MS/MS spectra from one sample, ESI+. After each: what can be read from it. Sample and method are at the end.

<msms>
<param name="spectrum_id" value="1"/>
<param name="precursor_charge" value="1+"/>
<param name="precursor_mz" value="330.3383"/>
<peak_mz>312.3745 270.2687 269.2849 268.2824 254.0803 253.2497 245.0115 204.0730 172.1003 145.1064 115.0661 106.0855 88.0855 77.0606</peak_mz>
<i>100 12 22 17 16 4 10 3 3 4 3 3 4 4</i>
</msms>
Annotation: Composition C20H44NO2+; not identified further. Some main peaks are unassigned, so the spectrum may be mixed. It comes off at 27.6 min.

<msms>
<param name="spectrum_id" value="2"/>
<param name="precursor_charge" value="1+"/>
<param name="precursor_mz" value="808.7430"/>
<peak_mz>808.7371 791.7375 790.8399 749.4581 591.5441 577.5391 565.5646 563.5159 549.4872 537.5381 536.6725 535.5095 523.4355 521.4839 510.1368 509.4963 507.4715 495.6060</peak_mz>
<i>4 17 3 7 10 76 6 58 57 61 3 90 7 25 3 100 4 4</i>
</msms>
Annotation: Composition C50H98NO6+; not identified further. It comes off at 27.5 min.

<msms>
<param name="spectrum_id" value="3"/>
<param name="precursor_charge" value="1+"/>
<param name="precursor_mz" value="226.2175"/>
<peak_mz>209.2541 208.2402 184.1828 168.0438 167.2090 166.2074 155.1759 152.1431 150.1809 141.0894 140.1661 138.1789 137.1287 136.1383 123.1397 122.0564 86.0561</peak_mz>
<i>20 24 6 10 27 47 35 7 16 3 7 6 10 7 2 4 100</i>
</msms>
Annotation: Ion formula probably C14H28NO+. This scan alone may not settle the call. Some main peaks are unassigned, so the spectrum may be mixed. It comes off at 27.5 min.

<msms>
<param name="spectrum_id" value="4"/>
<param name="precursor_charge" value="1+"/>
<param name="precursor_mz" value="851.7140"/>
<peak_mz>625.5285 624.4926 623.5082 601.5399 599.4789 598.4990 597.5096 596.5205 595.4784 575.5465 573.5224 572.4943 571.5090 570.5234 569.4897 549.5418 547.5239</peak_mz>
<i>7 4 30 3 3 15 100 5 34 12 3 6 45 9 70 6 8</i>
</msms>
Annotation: Likely formula C53H96O6 ([M+Na]+, ion C53H96NaO6+). Likely class: Glycerolipids. This scan alone may not settle the call. It comes off at 27.4 min.
Peak assignments: m/z 598.4990 C39H66O4+•; m/z 597.5096 C34H70NaO6+; m/z 571.5090 C36H68NaO3+

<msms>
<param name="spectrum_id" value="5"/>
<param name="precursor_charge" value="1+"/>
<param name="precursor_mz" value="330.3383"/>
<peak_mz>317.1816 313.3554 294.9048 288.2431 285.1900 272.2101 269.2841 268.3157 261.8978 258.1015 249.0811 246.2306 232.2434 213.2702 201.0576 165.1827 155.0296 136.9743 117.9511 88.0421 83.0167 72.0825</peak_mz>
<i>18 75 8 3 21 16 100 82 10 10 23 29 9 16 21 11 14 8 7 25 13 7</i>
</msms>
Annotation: Composition C20H44NO2+; not identified further. Some main peaks are unassigned, so the spectrum may be mixed. It comes off at 27.5 min.

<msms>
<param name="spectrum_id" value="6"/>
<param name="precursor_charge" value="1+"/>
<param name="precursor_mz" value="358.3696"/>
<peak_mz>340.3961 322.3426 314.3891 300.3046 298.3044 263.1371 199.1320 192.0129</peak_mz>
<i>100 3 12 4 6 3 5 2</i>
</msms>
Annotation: Composition C22H48NO2+; not identified further. This scan alone may not settle the call. It comes off at 27.5 min.

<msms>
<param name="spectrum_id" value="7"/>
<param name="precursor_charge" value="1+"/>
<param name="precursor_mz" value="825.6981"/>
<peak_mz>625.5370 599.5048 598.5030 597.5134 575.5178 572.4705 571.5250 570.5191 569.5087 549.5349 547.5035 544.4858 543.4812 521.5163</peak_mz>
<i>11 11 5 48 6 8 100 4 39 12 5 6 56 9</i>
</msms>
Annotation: Composition C51H94NaO6+; not identified further. This scan alone may not settle the call. It comes off at 27.3 min.

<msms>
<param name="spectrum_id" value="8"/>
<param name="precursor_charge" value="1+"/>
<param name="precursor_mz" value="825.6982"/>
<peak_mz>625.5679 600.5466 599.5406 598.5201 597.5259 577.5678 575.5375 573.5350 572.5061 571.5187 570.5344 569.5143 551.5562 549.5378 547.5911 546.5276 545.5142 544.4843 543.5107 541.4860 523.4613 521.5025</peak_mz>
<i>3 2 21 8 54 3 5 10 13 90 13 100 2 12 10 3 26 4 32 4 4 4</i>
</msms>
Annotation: Composition C51H94NaO6+; not identified further. This scan alone may not settle the call. It comes off at 27.5 min.

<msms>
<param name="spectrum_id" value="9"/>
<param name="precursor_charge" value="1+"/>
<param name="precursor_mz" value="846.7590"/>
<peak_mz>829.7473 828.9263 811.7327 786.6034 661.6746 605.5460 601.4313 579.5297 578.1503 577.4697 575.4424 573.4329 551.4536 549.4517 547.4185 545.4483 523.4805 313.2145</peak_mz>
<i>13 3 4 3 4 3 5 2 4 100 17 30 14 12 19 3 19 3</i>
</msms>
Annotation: Ion formula probably C53H100NO6+. It comes off at 27.7 min.

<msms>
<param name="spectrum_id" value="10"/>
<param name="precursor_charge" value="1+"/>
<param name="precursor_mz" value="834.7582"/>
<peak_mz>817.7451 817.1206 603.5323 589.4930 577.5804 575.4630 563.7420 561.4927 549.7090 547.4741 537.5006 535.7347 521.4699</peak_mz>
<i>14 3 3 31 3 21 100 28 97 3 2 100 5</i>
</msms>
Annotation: Composition C52H100NO6+; not identified further. It comes off at 27.6 min.

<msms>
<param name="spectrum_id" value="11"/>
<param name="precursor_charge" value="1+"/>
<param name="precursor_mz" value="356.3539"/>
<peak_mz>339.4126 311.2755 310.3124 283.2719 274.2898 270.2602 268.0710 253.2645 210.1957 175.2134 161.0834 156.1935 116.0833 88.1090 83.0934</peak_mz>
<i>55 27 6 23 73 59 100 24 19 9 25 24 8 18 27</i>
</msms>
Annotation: Composition C22H46NO2+; not identified further. It comes off at 27.4 min.

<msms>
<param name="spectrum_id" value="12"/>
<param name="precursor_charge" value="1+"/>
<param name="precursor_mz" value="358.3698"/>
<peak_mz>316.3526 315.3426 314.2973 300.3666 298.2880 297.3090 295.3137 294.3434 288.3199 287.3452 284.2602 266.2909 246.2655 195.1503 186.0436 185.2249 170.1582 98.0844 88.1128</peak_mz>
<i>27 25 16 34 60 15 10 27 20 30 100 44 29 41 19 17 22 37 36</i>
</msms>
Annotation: Ion formula probably C22H48NO2+. It comes off at 27.4 min.

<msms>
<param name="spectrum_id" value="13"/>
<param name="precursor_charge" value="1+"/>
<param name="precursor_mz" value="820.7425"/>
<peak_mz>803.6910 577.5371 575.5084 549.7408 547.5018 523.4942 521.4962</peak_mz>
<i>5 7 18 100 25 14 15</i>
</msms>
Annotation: Composition C51H98NO6+; not identified further. This scan alone may not settle the call. It comes off at 27.4 min.

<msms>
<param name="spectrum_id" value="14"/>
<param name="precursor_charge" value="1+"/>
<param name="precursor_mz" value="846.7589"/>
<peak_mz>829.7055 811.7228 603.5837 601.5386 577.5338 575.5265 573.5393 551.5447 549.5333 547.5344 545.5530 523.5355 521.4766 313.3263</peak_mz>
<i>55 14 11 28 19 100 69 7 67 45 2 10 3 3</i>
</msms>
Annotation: Ion formula probably C53H100NO6+. It comes off at 27.5 min.

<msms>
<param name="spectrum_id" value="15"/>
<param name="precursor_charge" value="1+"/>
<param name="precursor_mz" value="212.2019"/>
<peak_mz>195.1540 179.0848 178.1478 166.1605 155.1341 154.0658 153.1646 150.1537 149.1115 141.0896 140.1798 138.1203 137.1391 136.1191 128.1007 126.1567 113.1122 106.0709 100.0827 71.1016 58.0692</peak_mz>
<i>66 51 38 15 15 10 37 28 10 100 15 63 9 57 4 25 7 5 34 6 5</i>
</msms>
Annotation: Ion formula probably C13H26NO+. Some main peaks are unassigned, so the spectrum may be mixed. It comes off at 27.4 min.

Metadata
Organism: Homo sapiens
Instrument: LTQ Orbitrap Velos
Material: cells
Time: 48 h
Strain: HEK293T
Study: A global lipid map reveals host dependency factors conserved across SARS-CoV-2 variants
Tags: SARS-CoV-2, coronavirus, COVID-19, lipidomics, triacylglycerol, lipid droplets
